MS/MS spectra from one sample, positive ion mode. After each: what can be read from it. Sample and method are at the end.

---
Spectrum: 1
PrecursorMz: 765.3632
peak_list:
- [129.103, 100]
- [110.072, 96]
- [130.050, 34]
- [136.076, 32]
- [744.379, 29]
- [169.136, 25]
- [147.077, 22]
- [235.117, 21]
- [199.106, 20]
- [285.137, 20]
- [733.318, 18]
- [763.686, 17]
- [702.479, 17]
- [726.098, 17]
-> By mass alone: 130.050 C5H8NO3+, 129.103 C6H13N2O+. The spectrum may be mixed. Retention time: 13.8 min. Energy setting: 15.

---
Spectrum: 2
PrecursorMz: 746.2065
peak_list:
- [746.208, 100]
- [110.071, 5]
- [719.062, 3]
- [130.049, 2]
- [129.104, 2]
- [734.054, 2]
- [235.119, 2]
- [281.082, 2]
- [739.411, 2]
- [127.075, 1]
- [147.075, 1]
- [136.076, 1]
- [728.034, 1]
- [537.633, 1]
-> By mass alone: 136.076 C8H10NO+, 130.049 C5H8NO3+, 127.075 C7H11O2+, 110.071 C5H8N3+. Commonly read as 136.076 (tyrosine immonium), 110.071 (histidine immonium), though other structures fit. The spectrum may be mixed. Retention time: 13.7 min. Energy setting: 15.

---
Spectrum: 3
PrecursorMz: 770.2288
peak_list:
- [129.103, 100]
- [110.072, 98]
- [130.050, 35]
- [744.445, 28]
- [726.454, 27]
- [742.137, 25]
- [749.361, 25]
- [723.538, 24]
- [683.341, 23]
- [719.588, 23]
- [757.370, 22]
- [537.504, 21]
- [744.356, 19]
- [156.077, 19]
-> By mass alone: 156.077 C6H10N3O2+, 130.050 C5H8NO3+, 129.103 C6H13N2O+. The spectrum may be mixed. Retention time: 14.1 min. Energy setting: 15.

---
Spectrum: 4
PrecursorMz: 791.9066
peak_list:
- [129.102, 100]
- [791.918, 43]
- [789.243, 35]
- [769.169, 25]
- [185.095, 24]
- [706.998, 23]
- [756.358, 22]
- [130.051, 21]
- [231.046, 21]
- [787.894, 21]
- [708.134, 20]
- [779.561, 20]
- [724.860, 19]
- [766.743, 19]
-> By mass alone: 129.102 C6H13N2O+. The spectrum may be mixed. Retention time: 14.0 min. Energy setting: 15.

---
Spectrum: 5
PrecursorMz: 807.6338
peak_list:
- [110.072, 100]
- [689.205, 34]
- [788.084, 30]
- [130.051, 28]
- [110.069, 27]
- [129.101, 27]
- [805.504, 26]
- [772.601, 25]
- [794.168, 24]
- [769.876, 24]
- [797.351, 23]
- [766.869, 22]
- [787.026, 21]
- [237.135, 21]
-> By mass alone: 130.051 C5H8NO3+. The spectrum may be mixed. Retention time: 13.7 min. Energy setting: 15.

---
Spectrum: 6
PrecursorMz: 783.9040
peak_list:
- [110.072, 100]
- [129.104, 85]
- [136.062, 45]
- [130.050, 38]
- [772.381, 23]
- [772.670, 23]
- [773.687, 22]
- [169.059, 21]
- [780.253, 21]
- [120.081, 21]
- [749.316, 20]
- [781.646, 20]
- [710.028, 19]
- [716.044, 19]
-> By mass alone: 130.050 C5H8NO3+, 120.081 C8H10N+. Commonly read as 120.081 (phenylalanine immonium), though other structures fit. The spectrum may be mixed. Retention time: 13.6 min. Energy setting: 15.

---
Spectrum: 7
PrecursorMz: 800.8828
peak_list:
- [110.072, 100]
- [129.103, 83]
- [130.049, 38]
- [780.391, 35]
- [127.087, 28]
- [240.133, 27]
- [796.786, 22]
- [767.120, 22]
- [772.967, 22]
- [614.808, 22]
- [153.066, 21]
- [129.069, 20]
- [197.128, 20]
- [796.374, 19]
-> By mass alone: 129.103 C6H13N2O+, 127.087 C6H11N2O+. The spectrum may be mixed. Retention time: 13.8 min. Energy setting: 15.

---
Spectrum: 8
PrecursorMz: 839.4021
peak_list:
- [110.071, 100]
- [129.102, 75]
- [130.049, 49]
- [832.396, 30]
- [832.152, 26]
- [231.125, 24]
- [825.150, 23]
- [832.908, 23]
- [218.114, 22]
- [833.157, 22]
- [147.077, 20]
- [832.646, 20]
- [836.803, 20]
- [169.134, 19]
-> By mass alone: 147.077 C5H11N2O3+, 130.049 C5H8NO3+. The spectrum may be mixed. Retention time: 13.9 min. Energy setting: 15.

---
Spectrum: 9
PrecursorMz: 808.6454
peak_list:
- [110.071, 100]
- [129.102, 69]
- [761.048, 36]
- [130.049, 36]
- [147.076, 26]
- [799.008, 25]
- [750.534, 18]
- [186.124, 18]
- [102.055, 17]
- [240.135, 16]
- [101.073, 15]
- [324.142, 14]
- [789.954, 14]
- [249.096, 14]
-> By mass alone: 147.076 C5H11N2O3+, 130.049 C5H8NO3+, 129.102 C6H13N2O+, 110.071 C5H8N3+, 102.055 C4H8NO2+. Commonly read as 110.071 (histidine immonium), though other structures fit. The spectrum may be mixed. Retention time: 14.0 min. Energy setting: 15.

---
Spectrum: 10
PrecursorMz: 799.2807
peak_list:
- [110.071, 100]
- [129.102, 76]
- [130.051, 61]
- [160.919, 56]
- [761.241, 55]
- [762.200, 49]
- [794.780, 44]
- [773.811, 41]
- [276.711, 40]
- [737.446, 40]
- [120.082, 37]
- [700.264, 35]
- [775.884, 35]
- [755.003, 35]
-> By mass alone: 130.051 C5H8NO3+. The spectrum may be mixed. Retention time: 14.1 min. Energy setting: 15.

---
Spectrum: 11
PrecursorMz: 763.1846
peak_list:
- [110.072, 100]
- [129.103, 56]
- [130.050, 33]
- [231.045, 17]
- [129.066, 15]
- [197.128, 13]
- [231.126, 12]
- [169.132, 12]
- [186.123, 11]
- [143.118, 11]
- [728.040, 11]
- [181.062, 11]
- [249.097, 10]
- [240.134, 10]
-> By mass alone: 130.050 C5H8NO3+, 129.103 C6H13N2O+, 129.066 C5H9N2O2+. The spectrum may be mixed. Retention time: 13.9 min. Energy setting: 15.

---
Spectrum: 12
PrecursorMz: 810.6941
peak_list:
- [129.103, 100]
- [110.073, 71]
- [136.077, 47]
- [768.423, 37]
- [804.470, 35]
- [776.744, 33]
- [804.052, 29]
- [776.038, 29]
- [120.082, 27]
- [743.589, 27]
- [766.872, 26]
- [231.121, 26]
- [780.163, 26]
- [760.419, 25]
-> By mass alone: 129.103 C6H13N2O+. The spectrum may be mixed. Retention time: 14.1 min. Energy setting: 15.

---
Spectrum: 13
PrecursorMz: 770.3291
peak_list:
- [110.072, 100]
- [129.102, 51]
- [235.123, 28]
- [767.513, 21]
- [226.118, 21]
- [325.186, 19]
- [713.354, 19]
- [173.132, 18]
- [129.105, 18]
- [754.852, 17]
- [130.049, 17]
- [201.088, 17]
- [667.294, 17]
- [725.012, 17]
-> By mass alone: 173.132 C13H17+, 130.049 C5H8NO3+. The spectrum may be mixed. Retention time: 14.0 min. Energy setting: 15.

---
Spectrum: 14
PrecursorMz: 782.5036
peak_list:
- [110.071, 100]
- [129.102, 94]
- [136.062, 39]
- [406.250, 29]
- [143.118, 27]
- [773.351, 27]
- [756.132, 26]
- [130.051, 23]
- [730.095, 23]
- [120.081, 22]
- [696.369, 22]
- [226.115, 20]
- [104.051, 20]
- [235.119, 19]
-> By mass alone: 143.118 C7H15N2O+, 120.081 C8H10N+, 110.071 C5H8N3+. Commonly read as 120.081 (phenylalanine immonium), 110.071 (histidine immonium), though other structures fit. The spectrum may be mixed. Retention time: 13.7 min. Energy setting: 15.

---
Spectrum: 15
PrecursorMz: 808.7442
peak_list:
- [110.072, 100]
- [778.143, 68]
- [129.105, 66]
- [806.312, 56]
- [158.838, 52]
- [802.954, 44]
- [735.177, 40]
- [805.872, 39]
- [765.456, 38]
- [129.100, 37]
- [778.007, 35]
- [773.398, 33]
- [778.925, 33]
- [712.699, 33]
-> Unknown. The spectrum may be mixed. Retention time: 14.1 min. Energy setting: 15.

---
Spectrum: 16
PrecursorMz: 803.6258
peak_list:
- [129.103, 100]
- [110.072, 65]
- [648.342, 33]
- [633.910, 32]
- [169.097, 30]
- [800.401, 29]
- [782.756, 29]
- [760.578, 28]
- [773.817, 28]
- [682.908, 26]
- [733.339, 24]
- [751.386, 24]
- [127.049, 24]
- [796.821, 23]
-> The ion is C44H88N2O8P+. Another ion of the same compound would help confirm this. Some main peaks are unassigned, so the spectrum may be mixed. The spectrum may be mixed. Retention time: 14.2 min. Energy setting: 15.

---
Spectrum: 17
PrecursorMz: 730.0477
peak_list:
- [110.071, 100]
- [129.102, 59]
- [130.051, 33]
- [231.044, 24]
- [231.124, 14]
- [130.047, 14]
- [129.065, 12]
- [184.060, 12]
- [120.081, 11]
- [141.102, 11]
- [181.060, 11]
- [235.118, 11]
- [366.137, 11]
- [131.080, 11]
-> By mass alone: 130.051 C5H8NO3+, 129.065 C5H9N2O2+, 120.081 C8H10N+. The spectrum may be mixed. Retention time: 13.9 min. Energy setting: 15.

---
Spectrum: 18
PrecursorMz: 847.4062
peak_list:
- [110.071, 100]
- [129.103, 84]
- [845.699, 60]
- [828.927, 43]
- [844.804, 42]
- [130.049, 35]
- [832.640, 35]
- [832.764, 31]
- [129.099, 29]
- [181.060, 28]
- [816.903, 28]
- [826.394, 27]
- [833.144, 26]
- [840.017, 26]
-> By mass alone: 129.103 C6H13N2O+, 110.071 C5H8N3+. Commonly read as 110.071 (histidine immonium), though other structures fit. The spectrum may be mixed. Retention time: 13.8 min. Energy setting: 15.

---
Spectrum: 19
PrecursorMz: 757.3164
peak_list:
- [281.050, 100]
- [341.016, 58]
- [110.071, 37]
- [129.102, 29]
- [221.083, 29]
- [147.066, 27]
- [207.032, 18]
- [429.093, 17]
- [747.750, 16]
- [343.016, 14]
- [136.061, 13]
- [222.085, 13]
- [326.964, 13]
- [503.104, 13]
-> By mass alone: 129.102 C6H13N2O+. The spectrum may be mixed. Retention time: 13.7 min. Energy setting: 15.

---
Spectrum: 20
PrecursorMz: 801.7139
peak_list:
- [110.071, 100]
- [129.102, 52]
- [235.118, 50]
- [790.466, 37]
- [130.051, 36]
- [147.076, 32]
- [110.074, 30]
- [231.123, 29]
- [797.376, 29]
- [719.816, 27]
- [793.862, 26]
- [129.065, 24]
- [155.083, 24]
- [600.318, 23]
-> By mass alone: 147.076 C5H11N2O3+, 129.065 C5H9N2O2+, 110.071 C5H8N3+. Commonly read as 110.071 (histidine immonium), though other structures fit. The spectrum may be mixed. Retention time: 13.8 min. Energy setting: 15.

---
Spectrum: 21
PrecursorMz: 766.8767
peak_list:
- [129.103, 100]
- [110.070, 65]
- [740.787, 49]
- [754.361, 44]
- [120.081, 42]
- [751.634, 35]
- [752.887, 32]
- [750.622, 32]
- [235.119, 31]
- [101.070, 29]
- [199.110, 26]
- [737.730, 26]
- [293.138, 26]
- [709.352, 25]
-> By mass alone: 129.103 C6H13N2O+, 120.081 C8H10N+. Commonly read as 120.081 (phenylalanine immonium), though other structures fit. The spectrum may be mixed. Retention time: 14.0 min. Energy setting: 15.

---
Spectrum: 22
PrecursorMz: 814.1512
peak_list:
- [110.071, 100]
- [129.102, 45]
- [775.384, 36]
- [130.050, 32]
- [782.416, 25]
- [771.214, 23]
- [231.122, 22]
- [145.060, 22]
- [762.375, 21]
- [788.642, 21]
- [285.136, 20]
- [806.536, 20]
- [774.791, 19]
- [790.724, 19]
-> By mass alone: 145.060 C5H9N2O3+, 130.050 C5H8NO3+, 110.071 C5H8N3+. Commonly read as 110.071 (histidine immonium), though other structures fit. The spectrum may be mixed. Retention time: 13.7 min. Energy setting: 15.

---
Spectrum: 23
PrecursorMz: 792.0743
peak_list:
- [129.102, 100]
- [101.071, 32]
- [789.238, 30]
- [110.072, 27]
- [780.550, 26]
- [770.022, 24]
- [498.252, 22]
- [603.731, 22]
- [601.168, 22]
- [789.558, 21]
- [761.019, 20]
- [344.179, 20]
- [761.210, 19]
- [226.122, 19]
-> By mass alone: 101.071 C4H9N2O+. The spectrum may be mixed. Retention time: 14.1 min. Energy setting: 15.

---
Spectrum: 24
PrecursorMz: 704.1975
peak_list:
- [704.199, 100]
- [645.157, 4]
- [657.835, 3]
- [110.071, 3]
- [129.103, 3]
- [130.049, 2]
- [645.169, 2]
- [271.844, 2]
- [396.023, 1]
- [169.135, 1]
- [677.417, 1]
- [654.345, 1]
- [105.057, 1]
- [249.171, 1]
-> By mass alone: 130.049 C5H8NO3+, 110.071 C5H8N3+. Commonly read as 110.071 (histidine immonium), though other structures fit. The spectrum may be mixed. Retention time: 13.8 min. Energy setting: 15.

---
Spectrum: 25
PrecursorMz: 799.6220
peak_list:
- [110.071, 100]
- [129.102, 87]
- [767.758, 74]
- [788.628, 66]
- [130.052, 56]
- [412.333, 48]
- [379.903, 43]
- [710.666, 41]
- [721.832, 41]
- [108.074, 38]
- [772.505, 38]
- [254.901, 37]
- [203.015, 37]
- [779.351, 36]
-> By mass alone: 129.102 C6H13N2O+. The spectrum may be mixed. Retention time: 14.1 min. Energy setting: 15.

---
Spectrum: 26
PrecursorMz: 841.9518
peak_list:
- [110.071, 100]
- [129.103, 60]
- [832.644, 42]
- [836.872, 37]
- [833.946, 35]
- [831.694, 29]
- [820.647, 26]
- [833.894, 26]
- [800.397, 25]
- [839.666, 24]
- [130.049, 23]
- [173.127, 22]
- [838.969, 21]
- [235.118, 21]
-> By mass alone: 130.049 C5H8NO3+, 129.103 C6H13N2O+, 110.071 C5H8N3+. Commonly read as 110.071 (histidine immonium), though other structures fit. The spectrum may be mixed. Retention time: 13.8 min. Energy setting: 15.

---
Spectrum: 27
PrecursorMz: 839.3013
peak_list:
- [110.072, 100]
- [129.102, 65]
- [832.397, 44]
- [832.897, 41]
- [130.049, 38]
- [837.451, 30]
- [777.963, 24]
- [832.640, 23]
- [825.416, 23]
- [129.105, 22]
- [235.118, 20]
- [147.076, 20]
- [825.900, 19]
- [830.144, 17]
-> By mass alone: 147.076 C5H11N2O3+, 130.049 C5H8NO3+. The spectrum may be mixed. Retention time: 13.9 min. Energy setting: 15.

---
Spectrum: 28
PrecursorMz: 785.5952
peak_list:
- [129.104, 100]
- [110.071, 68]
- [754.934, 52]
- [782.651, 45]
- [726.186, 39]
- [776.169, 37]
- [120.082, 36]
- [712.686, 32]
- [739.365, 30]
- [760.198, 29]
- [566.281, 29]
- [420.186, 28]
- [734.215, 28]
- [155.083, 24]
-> By mass alone: 120.082 C8H10N+. Commonly read as 120.082 (phenylalanine immonium), though other structures fit. The spectrum may be mixed. Retention time: 14.0 min. Energy setting: 15.

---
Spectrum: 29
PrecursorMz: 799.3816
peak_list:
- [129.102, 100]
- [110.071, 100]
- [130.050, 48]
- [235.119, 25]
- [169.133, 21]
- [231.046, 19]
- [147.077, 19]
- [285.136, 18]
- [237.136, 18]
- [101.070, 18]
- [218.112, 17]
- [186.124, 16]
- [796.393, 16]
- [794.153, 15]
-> Likely multiply charged ion. Another ion of the same compound would help confirm this. The spectrum may be mixed. Retention time: 13.9 min. Energy setting: 15.

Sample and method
MS platform: Waters SYNAPT G2-S
